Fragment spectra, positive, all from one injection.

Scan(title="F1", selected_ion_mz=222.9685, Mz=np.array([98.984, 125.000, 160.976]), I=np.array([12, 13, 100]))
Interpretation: Tentative composition C4H10Cl2O4P+. Likely class: Organic phosphoric acids and derivatives. May be an in-source fragment. Confidence 0.71. Retention time: 39 s.

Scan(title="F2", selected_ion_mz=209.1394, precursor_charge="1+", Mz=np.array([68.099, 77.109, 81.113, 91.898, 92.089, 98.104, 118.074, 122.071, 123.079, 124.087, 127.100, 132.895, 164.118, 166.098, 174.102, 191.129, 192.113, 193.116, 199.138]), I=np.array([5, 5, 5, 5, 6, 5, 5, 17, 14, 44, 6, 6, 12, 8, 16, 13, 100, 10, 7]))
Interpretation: Neutral losses: NH3 to 192.113, H2O to 191.129, H2O + NH3 to 174.102, CH3NO to 164.118. Candidate ion formulas, none certain: C10H17N4O+ (score 0.92, explains 59%). Under C10H17N4O+: fragment formulas: 192.113 C10H14N3O+, 191.129 C10H15N4+, 174.102 C10H12N3+, 166.098 C8H12N3O+, 164.118 C9H14N3+, 124.087 C6H10N3+, 122.071 C6H8N3+. Retention time: 105 s.

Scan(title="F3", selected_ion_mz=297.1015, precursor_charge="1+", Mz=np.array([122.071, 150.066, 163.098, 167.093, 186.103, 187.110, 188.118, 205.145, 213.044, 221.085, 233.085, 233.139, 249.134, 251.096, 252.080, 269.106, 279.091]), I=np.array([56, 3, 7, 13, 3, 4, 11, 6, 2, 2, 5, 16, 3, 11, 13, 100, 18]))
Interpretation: Tentative composition C12H17N4O3S+. Confidence 0.81. Retention time: 109 s.
Fragment ions: m/z 279.091 C12H15N4O2S+; m/z 269.106 C11H17N4O2S+; m/z 252.080 C11H14N3O2S+; m/z 251.096 C11H15N4OS+; m/z 233.139 C12H17N4O+; m/z 233.085 C11H13N4S+; m/z 205.145 C11H17N4+; m/z 188.118 C11H14N3+; m/z 167.093 C7H11N4O+; m/z 163.098 C8H11N4+; m/z 122.071 C6H8N3+

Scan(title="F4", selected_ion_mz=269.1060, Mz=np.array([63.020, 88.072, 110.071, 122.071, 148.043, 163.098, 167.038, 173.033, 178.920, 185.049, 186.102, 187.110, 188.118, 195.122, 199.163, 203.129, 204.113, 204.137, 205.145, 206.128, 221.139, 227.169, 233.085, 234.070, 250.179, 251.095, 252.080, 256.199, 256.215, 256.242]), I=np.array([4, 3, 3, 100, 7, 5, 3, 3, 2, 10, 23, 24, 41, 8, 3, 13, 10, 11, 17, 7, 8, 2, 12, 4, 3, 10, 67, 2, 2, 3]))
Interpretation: Neutral losses: NH3 to 252.080, H2O to 251.095, 2 H2O to 233.085. Candidate ion formulas, none certain: C11H17N4O2S+ (score 0.88, explains 91%). Under C11H17N4O2S+: fragment formulas: 252.080 C11H14N3O2S+, 251.095 C11H15N4OS+, 233.085 C11H13N4S+, 206.128 C11H16N3O+, 205.145 C11H17N4+, 204.113 C11H14N3O+, 203.129 C11H15N4+, 188.118 C11H14N3+, 186.102 C11H12N3+, 185.049 C6H9N4OS+, 163.098 C8H11N4+, 148.043 C5H10NO2S+, 122.071 C6H8N3+. Retention time: 110 s.

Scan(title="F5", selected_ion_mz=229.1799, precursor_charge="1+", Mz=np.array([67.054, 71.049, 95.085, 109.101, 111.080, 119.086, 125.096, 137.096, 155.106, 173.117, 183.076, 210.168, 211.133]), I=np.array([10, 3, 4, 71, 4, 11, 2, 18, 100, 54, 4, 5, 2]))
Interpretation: Likely formula C13H24O3 ([M+H]+, ion C13H25O3+). Confidence 0.72. Retention time: 111 s.
Fragment ions: m/z 173.117 C9H17O3+; m/z 155.106 C9H15O2+; m/z 119.086 C9H11+; m/z 109.101 C8H13+; m/z 67.054 C5H7+

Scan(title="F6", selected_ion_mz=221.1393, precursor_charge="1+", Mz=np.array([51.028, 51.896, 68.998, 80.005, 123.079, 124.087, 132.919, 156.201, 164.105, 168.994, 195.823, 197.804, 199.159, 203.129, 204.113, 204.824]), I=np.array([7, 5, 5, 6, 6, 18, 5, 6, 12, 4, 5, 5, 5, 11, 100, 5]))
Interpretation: Neutral losses: NH3 to 204.113, H2O to 203.129. Candidate ion formulas, none certain: C11H17N4O+ (score 0.87, explains 48%). Under C11H17N4O+: peaks explained: 204.113 C11H14N3O+, 203.129 C11H15N4+, 124.087 C6H10N3+. Retention time: 128 s.

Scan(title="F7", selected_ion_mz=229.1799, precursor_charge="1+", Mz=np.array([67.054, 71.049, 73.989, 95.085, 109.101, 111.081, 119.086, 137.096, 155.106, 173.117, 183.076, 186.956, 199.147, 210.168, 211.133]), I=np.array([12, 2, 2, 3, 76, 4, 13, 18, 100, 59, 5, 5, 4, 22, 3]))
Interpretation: Likely formula C13H24O3 ([M+H]+, ion C13H25O3+). Confidence 0.72. Retention time: 279 s.
Fragment ions: m/z 173.117 C9H17O3+; m/z 155.106 C9H15O2+; m/z 119.086 C9H11+; m/z 111.081 C7H11O+; m/z 109.101 C8H13+; m/z 67.054 C5H7+

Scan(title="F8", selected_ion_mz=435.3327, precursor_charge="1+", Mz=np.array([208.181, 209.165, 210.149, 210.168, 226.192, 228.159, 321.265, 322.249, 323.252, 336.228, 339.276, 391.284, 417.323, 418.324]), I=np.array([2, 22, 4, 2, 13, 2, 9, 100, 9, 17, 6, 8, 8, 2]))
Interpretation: Tentative composition C24H43N4O3+. This ion alone may not settle the call. Confidence 0.89. Retention time: 377 s.
Fragment ions: m/z 417.323 C24H41N4O2+; m/z 339.276 C18H35N4O2+; m/z 336.228 C18H30N3O3+; m/z 322.249 C18H32N3O2+; m/z 321.265 C18H33N4O+; m/z 226.192 C12H24N3O+; m/z 210.149 C12H20NO2+; m/z 209.165 C12H21N2O+

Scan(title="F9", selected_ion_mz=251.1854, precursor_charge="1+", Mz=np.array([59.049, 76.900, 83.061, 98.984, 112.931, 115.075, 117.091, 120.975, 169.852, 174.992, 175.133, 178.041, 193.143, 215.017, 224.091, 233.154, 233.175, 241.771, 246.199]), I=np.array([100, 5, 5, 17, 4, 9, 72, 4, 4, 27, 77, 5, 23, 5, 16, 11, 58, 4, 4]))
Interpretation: [M+H]+ of C12H26O5; best candidate, uncertain: Tetrapropylene glycol, CC(O)COC(C)COC(C)COC(C)CO. Likely class: Organooxygen compounds. Confidence 0.66. Retention time: 418 s.
Possible structures for C12H26O5 [M+H]+ (probability): Tetrapropylene glycol, CC(O)COC(C)COC(C)COC(C)CO: 66%; CC(O)COC(C)COCC(C)OCC(C)O: 3%; other: 31%
Fragment ions: m/z 233.175 C12H25O4+; m/z 193.143 C9H21O4+; m/z 175.133 C9H19O3+; m/z 117.091 C6H13O2+; m/z 115.075 C6H11O2+; m/z 59.049 C3H7O+

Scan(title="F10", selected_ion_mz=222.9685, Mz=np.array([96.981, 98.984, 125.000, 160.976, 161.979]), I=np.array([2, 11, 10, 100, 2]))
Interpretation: Tentative composition C4H10Cl2O4P+. Likely class: Organic phosphoric acids and derivatives. May be an in-source fragment. Confidence 0.71. Retention time: 493 s.

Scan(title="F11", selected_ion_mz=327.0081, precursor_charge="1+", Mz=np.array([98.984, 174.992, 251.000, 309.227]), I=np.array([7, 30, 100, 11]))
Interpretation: Likely formula C9H18Cl3O4P ([M+H]+, ion C9H19Cl3O4P+). Likely class: Organic phosphoric acids and derivatives. Confidence 0.72. Retention time: 563 s.
Possible structures for C9H18Cl3O4P [M+H]+ (probability): Tris(1-chloro-2-propyl)phosphate, CC(CCl)OP(=O)(OC(C)CCl)OC(C)CCl: 30%; bis(1-chloropropan-2-yl) 2-chloropropyl phosphate, CC(Cl)COP(=O)(OC(C)CCl)OC(C)CCl: 3%; other: 67%

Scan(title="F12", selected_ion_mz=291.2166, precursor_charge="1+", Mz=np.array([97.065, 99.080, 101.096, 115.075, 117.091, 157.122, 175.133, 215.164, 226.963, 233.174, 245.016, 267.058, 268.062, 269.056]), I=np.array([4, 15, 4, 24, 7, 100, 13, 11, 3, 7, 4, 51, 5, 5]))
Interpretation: Likely formula C15H30O5 ([M+H]+, ion C15H31O5+). Confidence 0.80. Retention time: 821 s.
Possible structures for C15H30O5 [M+H]+ (probability): C=CCOCC(C)OCC(C)OCC(C)OCC(C)O: 19%; C=CCOCC(CC)(CO)COCC(CC)(CO)CO: 12%; other: 69%
Fragment ions: m/z 233.174 C12H25O4+; m/z 215.164 C12H23O3+; m/z 175.133 C9H19O3+; m/z 157.122 C9H17O2+; m/z 117.091 C6H13O2+; m/z 115.075 C6H11O2+; m/z 101.096 C6H13O+; m/z 99.080 C6H11O+

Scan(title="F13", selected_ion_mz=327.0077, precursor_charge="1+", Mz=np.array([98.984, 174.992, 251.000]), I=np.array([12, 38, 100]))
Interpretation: Likely formula C9H18Cl3O4P ([M+H]+, ion C9H19Cl3O4P+). Likely class: Organic phosphoric acids and derivatives. Confidence 0.73. Retention time: 1090 s.
Possible structures for C9H18Cl3O4P [M+H]+ (probability): Tris(1-chloro-2-propyl)phosphate, CC(CCl)OP(=O)(OC(C)CCl)OC(C)CCl: 30%; bis(1-chloropropan-2-yl) 2-chloropropyl phosphate, CC(Cl)COP(=O)(OC(C)CCl)OC(C)CCl: 3%; other: 67%

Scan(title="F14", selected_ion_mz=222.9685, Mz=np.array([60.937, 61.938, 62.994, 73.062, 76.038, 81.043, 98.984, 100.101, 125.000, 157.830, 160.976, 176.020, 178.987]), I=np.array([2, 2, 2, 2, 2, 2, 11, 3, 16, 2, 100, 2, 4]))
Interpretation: Tentative composition C4H10Cl2O4P+. Likely class: Organic phosphoric acids and derivatives. May be an in-source fragment. Confidence 0.71. Retention time: 1114 s.

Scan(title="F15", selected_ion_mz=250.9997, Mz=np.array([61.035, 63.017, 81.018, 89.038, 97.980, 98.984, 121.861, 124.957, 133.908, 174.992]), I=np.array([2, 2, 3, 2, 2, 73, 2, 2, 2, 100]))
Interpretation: Tentative composition C6H14Cl2O4P+. Confidence 0.51. Retention time: 1128 s.
Possible structures for C6H13Cl2O4P [M+H]+ (probability): Bis-(1-chloro-2-propyl) phosphate, CC(CCl)OP(=O)(O)OC(C)CCl: 44%; other: 56%

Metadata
MS platform: LTQ Orbitrap
Study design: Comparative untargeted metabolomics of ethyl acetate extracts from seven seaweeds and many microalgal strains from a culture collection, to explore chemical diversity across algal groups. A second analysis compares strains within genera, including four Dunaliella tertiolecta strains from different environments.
Run type: blank
Dataset: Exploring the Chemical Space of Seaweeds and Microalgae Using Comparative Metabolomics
